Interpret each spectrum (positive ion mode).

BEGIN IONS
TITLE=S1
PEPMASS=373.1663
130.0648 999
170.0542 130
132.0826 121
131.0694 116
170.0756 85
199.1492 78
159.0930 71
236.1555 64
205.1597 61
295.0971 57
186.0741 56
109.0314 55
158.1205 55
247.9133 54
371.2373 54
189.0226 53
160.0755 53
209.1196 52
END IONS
Best ion formula, uncertain: C19H22FN4O3+. Confidence 0.54. Elutes at 238 s.

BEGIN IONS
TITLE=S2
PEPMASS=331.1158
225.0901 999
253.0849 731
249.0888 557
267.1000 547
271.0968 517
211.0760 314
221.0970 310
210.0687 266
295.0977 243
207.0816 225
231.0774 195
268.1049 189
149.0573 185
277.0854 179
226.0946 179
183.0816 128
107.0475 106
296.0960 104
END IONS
Precursor loses 3 H2O to 277.0854, CH2O2 + H2O to 267.1000. Best ion formula, uncertain: C18H19O6+. This ion alone may not settle the call. Elutes at 221 s.

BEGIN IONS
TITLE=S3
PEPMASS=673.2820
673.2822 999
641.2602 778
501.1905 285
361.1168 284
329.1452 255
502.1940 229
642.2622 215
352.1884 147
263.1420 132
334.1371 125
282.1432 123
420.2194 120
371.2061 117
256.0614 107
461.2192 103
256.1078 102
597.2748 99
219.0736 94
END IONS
Ion C34H42N4NaO9+, likely [M+Na]+ of C34H42N4O9; structure open. Likely class: Tetrapyrroles and derivatives. This ion alone may not settle the call. Confidence 0.83. Elutes at 228 s.

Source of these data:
Organism: Mus musculus
Mass spectrometer: impact
Study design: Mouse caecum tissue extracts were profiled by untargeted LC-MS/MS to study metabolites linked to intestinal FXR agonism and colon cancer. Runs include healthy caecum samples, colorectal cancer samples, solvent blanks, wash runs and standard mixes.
Health: healthy
Method: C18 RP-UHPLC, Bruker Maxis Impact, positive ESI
Extract: methanol-water (1:1)
Material: caecum tissue
Study: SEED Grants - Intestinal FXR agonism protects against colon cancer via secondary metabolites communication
